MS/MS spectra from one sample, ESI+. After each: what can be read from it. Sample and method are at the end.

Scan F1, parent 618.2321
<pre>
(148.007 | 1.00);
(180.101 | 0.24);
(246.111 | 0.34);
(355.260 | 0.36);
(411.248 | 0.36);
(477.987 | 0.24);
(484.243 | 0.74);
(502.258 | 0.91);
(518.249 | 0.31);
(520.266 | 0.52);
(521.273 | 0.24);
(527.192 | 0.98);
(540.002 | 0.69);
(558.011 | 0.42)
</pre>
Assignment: Best ion formula, uncertain: C26H45NNaO10S2+. Class: Steroids and steroid derivatives. Eluted at 4.9 min.
Peak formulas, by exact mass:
- m/z 527.192 C23H36NaO10S+ (C3H9NS lost)
- m/z 521.273 C26H42NaO9+ (H3NOS2 lost)
- m/z 484.243 C21H42NO7S2+ (C5H3NaO3 lost)
- m/z 355.260 C22H36NaO2+
- m/z 246.111 C12H17NNaO3+
- m/z 180.101 C10H14NO2+
- m/z 148.007 C4H6NO3S+

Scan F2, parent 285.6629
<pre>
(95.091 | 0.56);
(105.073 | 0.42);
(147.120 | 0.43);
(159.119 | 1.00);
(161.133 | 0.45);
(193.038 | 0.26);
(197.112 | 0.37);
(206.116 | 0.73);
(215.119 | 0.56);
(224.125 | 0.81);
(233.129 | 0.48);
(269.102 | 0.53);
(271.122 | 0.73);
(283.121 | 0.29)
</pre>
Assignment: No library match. Formula: undetermined. Eluted at 5.0 min.

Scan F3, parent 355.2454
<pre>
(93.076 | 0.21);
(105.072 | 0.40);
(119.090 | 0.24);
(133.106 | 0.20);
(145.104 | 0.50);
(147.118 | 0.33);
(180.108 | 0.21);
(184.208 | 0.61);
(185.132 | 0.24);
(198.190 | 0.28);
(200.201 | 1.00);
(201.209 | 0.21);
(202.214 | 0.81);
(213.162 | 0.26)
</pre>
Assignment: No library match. Formula: undetermined. By mass alone: 147.118 C11H15+. Eluted at 4.8 min.

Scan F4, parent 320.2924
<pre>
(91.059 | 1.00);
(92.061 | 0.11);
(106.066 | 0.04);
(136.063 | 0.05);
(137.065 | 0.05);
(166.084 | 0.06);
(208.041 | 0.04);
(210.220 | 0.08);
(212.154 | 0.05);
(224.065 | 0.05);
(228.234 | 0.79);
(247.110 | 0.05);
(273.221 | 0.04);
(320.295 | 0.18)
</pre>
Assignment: The ion is C21H38NO+. This scan alone may not settle the call. Eluted at 5.0 min.

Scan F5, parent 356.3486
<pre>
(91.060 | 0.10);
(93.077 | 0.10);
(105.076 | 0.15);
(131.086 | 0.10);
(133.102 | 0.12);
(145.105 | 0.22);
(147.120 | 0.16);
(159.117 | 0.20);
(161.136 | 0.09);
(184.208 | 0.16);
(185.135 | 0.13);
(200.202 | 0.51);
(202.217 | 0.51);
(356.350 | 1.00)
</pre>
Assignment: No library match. Formula: undetermined. By mass alone: 133.102 C10H13+, 131.086 C10H11+. Eluted at 4.9 min.

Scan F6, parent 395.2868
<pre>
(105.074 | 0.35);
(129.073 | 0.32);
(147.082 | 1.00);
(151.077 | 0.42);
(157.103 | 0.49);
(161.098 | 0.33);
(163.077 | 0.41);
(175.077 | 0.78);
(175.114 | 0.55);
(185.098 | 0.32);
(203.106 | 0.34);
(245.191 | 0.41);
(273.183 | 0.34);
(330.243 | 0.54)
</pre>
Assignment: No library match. Formula: undetermined. By mass alone: 157.103 C12H13+. Eluted at 5.0 min.

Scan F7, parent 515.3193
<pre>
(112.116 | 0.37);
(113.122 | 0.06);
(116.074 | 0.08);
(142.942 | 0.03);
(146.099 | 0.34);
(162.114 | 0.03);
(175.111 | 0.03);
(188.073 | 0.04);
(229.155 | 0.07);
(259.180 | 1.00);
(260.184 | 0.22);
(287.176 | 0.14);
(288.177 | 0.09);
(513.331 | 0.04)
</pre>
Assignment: Ion C28H43N4O5+, likely [M+H]+ of C28H42N4O5; structure open. Eluted at 5.1 min.
Peak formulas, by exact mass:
- m/z 287.176 C17H23N2O2+
- m/z 259.180 C16H23N2O+
- m/z 229.155 C11H21N2O3+

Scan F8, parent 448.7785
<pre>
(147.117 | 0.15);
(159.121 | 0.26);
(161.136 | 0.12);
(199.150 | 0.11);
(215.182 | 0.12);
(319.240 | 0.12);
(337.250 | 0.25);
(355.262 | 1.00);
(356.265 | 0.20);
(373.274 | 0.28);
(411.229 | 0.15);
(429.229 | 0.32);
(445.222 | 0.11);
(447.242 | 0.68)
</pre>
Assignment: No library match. Formula: undetermined. By mass alone: 147.117 C11H15+. Eluted at 5.0 min.

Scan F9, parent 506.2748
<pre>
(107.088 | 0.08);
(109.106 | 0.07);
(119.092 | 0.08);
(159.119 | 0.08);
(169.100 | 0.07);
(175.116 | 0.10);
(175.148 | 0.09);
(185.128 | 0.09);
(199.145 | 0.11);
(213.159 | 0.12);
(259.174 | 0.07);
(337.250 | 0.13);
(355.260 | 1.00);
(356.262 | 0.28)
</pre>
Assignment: The ion is C24H44NO8S+. Eluted at 4.9 min.

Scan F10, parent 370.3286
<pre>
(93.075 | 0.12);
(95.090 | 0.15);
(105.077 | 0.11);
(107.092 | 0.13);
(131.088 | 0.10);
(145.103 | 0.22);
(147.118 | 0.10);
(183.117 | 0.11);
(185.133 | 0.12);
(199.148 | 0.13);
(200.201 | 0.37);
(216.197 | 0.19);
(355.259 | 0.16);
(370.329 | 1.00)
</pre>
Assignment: Best ion formula, uncertain: C22H44NO3+. This scan alone may not settle the call. Eluted at 4.9 min.

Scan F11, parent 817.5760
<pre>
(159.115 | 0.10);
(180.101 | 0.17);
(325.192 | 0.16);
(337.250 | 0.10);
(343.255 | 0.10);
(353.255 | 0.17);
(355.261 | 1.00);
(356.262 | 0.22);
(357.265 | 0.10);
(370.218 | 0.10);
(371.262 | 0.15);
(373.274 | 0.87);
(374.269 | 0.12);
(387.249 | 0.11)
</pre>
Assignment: The ion is C48H81O10+. This scan alone may not settle the call. Eluted at 4.9 min.

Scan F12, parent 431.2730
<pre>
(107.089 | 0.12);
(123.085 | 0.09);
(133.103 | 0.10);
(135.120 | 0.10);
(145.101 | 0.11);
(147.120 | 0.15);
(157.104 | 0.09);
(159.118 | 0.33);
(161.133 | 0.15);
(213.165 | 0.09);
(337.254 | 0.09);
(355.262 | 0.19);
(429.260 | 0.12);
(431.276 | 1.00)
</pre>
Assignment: Best ion formula, uncertain: C24H40NaO5+. Eluted at 5.0 min.
Peak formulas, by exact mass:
- m/z 431.276 precursor
- m/z 337.254 C24H33O+ (H7NaO4 lost)
- m/z 213.165 C16H21+
- m/z 161.133 C12H17+
- m/z 159.118 C12H15+
- m/z 145.101 C11H13+

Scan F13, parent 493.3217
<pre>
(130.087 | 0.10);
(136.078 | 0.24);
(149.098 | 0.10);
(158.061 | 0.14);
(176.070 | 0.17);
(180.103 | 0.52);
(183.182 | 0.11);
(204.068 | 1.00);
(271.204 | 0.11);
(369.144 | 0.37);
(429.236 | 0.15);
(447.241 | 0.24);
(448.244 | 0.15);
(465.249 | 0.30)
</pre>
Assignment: Best ion formula, uncertain: C27H45N2O6+. This scan alone may not settle the call. Eluted at 4.9 min.
Peak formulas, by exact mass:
- m/z 271.204 C14H27N2O3+
- m/z 204.068 C14H8N2+•
- m/z 180.103 C10H14NO2+
- m/z 176.070 C10H10NO2+
- m/z 158.061 C10H8NO+
- m/z 130.087 C6H12NO2+

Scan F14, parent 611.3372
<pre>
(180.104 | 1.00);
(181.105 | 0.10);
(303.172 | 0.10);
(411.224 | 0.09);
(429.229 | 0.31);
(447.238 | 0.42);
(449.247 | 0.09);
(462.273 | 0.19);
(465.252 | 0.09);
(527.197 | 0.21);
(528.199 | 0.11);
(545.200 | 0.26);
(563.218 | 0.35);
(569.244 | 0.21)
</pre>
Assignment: Best ion formula, uncertain: C33H47N4O7+. This scan alone may not settle the call. Much of the strong signal is not assigned to this ion. Eluted at 4.8 min.

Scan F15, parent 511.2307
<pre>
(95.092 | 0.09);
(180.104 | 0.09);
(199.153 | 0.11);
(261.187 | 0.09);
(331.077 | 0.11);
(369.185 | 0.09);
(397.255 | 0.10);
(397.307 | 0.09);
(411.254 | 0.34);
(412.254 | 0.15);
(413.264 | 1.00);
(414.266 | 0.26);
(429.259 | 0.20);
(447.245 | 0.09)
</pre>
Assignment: Ion C24H40NaO8S+, likely [M+Na]+ of C24H40O8S; structure open. Eluted at 4.8 min.
Peak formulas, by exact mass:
- m/z 447.245 C22H39O7S+ (C2HNaO lost)
- m/z 429.259 C24H38NaO5+ (H2O3S lost)
- m/z 413.264 C24H38NaO4+ (H2O4S lost)
- m/z 397.255 C20H38NaO6+ (C4H2O2S lost)
- m/z 199.153 C12H23S+

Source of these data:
Organism or sample type: Mus musculus
MS platform: maXis 4G
Preparation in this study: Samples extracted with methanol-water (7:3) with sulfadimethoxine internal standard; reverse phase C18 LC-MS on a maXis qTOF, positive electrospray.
Extract: methanol-water (7:3)
Time: time point 2
Treatment: phenylalanocholic, leucocholic and tyrosocholic acid gavage
Material: feces
Data set: Bile acids gavage experiment
Repository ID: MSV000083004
